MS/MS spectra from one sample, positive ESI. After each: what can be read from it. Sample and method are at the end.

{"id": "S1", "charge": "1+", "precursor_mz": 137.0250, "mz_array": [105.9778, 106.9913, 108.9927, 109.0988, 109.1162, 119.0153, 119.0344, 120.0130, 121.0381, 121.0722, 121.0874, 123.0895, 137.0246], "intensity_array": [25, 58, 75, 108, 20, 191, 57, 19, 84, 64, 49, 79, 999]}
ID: Precursor loses H2O to 119.0153, C2H4 to 108.9927. It comes off at 1349 s. Collision energy 8.5.

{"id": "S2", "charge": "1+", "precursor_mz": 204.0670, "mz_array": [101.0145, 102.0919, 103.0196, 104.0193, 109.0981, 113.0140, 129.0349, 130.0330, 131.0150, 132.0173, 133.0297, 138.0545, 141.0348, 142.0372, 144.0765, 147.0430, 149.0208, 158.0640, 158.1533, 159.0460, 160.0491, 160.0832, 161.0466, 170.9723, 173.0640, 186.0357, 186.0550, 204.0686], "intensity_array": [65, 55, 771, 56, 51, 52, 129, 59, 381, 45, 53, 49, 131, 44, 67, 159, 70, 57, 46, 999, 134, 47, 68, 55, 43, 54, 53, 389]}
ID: Precursor loses CH3NO to 159.0460, C2H5NO2 to 129.0349. It comes off at 1350 s. Collision energy 14.

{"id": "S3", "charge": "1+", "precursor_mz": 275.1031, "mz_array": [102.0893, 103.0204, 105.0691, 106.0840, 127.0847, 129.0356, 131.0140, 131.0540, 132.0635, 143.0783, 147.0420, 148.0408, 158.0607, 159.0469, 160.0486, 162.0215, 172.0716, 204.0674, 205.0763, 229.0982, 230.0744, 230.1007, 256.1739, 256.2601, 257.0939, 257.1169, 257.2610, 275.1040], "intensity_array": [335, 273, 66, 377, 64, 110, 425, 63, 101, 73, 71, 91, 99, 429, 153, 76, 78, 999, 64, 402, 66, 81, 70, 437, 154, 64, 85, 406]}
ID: Precursor loses CH2O2 to 229.0982. Small ions: 105.0691 C8H9+. It comes off at 1350 s. Collision energy 20.

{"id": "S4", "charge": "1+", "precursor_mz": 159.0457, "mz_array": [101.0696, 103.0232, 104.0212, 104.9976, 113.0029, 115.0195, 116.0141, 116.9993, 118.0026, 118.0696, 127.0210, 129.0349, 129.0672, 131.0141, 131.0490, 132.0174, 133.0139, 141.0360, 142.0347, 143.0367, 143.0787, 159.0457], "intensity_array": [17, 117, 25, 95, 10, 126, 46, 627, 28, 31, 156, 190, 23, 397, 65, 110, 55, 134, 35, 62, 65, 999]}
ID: Precursor loses C2H4 to 131.0141, CH2O to 129.0349, C3H6 to 116.9993. It comes off at 1353 s. Collision energy 10.

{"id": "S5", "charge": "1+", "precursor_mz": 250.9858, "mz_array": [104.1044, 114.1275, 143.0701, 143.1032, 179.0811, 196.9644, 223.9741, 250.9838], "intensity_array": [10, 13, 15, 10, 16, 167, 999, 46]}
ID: Reads as inorganic or metal-containing ion. A better scan would help confirm this. Confidence 0.78. It comes off at 1353 s. Collision energy 18.

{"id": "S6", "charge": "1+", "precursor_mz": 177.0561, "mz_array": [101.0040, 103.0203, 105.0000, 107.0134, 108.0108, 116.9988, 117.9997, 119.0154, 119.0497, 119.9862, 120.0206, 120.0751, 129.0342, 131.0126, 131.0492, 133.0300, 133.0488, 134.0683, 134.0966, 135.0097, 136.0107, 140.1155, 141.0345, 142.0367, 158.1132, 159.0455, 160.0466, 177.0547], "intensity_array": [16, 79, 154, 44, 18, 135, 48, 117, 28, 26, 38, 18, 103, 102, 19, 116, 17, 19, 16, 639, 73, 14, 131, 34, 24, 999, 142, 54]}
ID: Probably not a sample metabolite as such: aluminium adduct ion, AlC5H12NO4+. Confidence 0.73. It comes off at 1354 s. Collision energy 11.7.

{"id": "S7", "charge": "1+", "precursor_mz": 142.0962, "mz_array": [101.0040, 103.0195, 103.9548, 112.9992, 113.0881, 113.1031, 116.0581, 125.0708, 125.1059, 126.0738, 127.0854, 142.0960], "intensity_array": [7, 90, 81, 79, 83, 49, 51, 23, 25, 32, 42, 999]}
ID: Small ions: 127.0854 C6H11N2O+. It comes off at 1358 s. Collision energy 8.9.

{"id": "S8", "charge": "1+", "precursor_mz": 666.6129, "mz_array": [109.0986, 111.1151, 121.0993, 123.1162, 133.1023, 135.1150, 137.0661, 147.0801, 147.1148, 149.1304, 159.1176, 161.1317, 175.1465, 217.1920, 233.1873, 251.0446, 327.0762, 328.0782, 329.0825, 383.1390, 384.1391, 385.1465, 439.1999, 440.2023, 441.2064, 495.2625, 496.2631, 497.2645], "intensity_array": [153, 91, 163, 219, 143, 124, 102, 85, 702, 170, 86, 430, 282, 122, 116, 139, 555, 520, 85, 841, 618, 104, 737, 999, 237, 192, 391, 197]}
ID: Tentative composition C45H80NO2+. Much of the strong signal is not assigned to this ion. It comes off at 1359 s. Collision energy 51.

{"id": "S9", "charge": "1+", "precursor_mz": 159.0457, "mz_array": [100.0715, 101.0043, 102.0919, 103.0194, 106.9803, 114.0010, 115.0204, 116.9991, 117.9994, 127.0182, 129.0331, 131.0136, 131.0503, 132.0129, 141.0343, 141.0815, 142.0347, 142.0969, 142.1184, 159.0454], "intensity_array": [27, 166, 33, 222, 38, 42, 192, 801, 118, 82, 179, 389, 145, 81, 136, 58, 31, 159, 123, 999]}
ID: Precursor loses H2O to 141.0343, CO to 131.0503, C2H4 to 131.0136, C3H6 to 116.9991. It comes off at 1362 s. Collision energy 10.

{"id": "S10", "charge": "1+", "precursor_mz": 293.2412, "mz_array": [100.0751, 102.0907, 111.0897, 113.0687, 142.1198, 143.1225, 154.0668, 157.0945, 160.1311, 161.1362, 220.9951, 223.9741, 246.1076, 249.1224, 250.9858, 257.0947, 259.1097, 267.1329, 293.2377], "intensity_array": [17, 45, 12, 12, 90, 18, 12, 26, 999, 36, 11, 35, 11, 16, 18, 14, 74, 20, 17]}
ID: [M+H]+ of C14H32N2O4; best candidate, uncertain: Edetol, CC(O)CN(CCN(CC(C)O)CC(C)O)CC(C)O. This spectrum alone may not be enough to confirm it. Confidence 0.60. It comes off at 1363 s. Collision energy 21.
Annotated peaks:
  m/z 102.0907 C5H12NO+ (loss of C9H21NO3)
  m/z 160.1311 C8H18NO2+ (loss of C6H15NO2)
  m/z 293.2377 C14H33N2O4+ (precursor)
Chance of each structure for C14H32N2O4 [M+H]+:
  60% Edetol, CC(O)CN(CCN(CC(C)O)CC(C)O)CC(C)O
  40% other

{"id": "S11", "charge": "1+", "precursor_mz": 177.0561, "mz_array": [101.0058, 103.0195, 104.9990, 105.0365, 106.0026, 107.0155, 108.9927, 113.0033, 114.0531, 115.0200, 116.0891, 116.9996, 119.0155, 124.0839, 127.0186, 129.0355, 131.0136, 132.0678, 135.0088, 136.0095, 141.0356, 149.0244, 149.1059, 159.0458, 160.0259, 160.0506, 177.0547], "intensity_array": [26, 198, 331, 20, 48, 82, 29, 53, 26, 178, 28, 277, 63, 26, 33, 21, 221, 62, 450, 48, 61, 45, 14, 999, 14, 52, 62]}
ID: Probably not a sample metabolite as such: aluminium adduct ion, AlC5H12NO4+. Confidence 0.73. It comes off at 1363 s. Collision energy 11.7.

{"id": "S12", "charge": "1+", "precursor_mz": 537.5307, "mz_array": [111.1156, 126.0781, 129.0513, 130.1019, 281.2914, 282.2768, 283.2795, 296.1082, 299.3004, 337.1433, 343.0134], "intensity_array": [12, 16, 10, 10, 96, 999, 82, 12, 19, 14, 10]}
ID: Tentatively N-[2-(hexadecanoylamino)ethyl]hexadecanamide, CCCCCCCCCCCCCCCC(=O)NCCNC(=O)CCCCCCCCCCCCCCC or a related isomer (C34H68N2O2, [M+H]+). Likely class: Fatty Acyls. Confidence 0.67. It comes off at 1364 s. Collision energy 41.
Annotated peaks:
  m/z 281.2914 C18H37N2+
  m/z 282.2768 C18H36NO+
Chance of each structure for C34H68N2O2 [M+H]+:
  67% N-[2-(hexadecanoylamino)ethyl]hexadecanamide, CCCCCCCCCCCCCCCC(=O)NCCNC(=O)CCCCCCCCCCCCCCC
  33% other

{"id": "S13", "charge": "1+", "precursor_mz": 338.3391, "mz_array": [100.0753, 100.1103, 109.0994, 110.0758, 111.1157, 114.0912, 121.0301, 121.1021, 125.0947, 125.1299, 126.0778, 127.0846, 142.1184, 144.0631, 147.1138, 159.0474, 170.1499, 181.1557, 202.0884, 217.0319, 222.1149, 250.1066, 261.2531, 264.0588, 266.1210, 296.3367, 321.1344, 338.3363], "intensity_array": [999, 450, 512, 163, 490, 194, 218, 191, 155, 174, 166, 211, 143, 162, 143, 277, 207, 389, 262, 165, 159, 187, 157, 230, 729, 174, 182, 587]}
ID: Tentative composition C22H44NO+. Much of the strong signal is not assigned to this ion. It comes off at 1367 s. Collision energy 24.6.

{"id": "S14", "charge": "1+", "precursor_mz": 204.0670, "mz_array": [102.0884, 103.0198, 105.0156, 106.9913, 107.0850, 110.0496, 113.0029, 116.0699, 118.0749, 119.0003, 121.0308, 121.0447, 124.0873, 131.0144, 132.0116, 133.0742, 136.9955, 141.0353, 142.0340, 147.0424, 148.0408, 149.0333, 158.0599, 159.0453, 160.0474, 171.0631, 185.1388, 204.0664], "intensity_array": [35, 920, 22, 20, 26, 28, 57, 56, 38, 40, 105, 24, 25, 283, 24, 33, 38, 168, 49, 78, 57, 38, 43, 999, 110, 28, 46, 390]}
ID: Precursor loses CH3NO to 159.0453. Tentative formulas, best first: C8H14NO3S+ 0.84. If C8H14NO3S+: peaks explained: 159.0453 C7H11O2S+, 148.0408 C5H10NO2S+, 141.0353 C7H9OS+, 131.0144 C5H7O2S+, 121.0308 C4H9O2S+, 116.0699 C5H10NO2+, 103.0198 C4H7OS+. It comes off at 1367 s. Collision energy 14.

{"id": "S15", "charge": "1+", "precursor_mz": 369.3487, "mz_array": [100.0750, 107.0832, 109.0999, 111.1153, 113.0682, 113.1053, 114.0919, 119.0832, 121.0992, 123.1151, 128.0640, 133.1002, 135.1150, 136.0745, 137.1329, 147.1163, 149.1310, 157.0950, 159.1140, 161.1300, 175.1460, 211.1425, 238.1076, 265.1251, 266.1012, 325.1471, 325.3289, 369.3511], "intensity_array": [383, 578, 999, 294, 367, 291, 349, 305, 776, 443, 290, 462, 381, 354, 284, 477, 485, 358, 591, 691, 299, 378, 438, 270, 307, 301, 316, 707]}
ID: Tentative composition C27H45+. It comes off at 1368 s. Collision energy 27.

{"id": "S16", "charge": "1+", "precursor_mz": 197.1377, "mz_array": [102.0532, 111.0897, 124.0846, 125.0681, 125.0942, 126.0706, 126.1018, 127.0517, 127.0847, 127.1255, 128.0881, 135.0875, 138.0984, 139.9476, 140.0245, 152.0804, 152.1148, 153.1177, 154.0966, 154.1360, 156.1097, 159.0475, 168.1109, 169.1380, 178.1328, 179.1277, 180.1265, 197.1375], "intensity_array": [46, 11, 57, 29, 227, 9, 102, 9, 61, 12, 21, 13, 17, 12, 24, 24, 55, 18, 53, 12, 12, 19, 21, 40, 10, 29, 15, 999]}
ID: Precursor loses H2O to 179.1277, C2H7N to 152.0804. Small ions: 168.1109 C8H14N3O+, 152.0804 C7H10N3O+. It comes off at 1369 s. Collision energy 13.

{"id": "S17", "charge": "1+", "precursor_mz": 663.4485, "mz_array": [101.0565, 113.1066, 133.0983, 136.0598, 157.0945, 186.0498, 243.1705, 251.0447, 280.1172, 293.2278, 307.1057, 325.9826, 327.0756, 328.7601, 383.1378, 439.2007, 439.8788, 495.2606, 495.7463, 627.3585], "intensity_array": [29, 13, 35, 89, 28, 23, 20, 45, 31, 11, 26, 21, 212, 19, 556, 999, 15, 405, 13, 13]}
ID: The ion is C42H64O4P+. A better scan would help confirm this. It comes off at 1371 s. Collision energy 51.

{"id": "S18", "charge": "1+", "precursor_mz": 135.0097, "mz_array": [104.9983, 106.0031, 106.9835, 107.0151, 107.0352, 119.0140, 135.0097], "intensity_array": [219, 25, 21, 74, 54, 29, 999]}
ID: Precursor loses CO to 107.0151, CH2O to 104.9983. It comes off at 1371 s. Collision energy 8.

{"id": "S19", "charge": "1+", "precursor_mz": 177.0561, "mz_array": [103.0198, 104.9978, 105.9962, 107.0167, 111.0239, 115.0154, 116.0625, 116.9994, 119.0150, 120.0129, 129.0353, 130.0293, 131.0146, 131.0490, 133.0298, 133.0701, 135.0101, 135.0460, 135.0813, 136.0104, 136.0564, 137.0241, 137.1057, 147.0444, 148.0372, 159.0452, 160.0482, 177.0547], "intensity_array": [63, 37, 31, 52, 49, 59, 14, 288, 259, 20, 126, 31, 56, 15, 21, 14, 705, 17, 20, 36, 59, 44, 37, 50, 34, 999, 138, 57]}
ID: Probably not a sample metabolite as such: aluminium adduct ion, AlC5H12NO4+. Confidence 0.73. It comes off at 1371 s. Collision energy 11.7.

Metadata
Source: Homo sapiens
Instrument: Agilent 6550 QTOF
Run details: method: HILIC positive mode; clinical group: unexplained infertility; material: follicular fluid; fertility status: UI; sample source: Follicular fluid
Title: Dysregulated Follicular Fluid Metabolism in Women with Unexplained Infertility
